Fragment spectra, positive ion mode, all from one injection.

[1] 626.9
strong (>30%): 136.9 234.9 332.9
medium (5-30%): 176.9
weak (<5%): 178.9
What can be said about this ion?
Likely inorganic or metal-containing ion. Observed at 303 s.

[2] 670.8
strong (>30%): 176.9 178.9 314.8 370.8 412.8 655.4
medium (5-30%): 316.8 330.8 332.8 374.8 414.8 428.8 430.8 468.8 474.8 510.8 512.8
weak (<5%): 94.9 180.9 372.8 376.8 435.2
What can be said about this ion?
Likely inorganic or metal-containing ion. This scan alone may not settle the call. Observed at 304 s.

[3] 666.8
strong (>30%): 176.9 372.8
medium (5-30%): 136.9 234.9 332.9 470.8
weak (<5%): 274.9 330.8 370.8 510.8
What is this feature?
Likely inorganic or metal-containing ion. Observed at 303 s.

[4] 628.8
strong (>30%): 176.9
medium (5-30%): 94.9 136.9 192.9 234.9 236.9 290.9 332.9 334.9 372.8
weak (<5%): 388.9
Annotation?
Likely inorganic or metal-containing ion. Observed at 304 s.

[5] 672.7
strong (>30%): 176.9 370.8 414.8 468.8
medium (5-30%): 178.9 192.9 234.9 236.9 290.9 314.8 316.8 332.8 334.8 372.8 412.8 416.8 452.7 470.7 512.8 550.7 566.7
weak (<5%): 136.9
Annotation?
Likely inorganic or metal-containing ion. Observed at 304 s.

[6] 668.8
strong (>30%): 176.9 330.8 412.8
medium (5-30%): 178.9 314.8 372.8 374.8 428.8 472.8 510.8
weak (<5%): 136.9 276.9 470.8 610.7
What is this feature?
Likely inorganic or metal-containing ion. Observed at 302 s.

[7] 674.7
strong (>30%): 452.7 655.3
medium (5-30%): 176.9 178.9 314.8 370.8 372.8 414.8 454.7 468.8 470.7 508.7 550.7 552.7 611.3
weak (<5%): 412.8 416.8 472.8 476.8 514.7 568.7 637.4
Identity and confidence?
Likely inorganic or metal-containing ion. This scan alone may not settle the call. Observed at 305 s.

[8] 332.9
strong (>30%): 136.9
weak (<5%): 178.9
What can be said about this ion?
Likely inorganic or metal-containing ion. This scan alone may not settle the call. Observed at 301 s.

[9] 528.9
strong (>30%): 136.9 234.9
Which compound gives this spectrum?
Likely inorganic or metal-containing ion. Observed at 303 s.

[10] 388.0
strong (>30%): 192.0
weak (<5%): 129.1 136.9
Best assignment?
Likely inorganic or metal-containing ion. This scan alone may not settle the call. Observed at 303 s.

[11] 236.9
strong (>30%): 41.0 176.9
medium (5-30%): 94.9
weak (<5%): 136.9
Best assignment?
Likely inorganic or metal-containing ion. Observed at 306 s.

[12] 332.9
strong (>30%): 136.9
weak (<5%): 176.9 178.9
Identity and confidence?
Likely inorganic or metal-containing ion. This scan alone may not settle the call. Observed at 305 s.

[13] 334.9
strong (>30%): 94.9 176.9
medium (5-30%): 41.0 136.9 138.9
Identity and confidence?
Likely inorganic or metal-containing ion. Observed at 301 s.

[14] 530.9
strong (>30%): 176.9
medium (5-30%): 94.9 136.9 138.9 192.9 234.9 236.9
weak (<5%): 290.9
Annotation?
Likely inorganic or metal-containing ion. Observed at 304 s.

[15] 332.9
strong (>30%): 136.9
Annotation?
Likely inorganic or metal-containing ion. This scan alone may not settle the call. Observed at 301 s.

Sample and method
Organism or sample type: Homo sapiens
Mass spectrometer: ABI Sciex 6600 TripleTOF
Study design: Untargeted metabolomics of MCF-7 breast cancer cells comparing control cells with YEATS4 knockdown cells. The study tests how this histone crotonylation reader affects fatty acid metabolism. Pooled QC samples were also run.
Genotype: wild type
Material: breast cancer cells
Strain: MCF-7
This injection: chromatography: Reversed phase; ACQUITY UPLC BEH Amide (100 x 2.1mm,1.7um)
Data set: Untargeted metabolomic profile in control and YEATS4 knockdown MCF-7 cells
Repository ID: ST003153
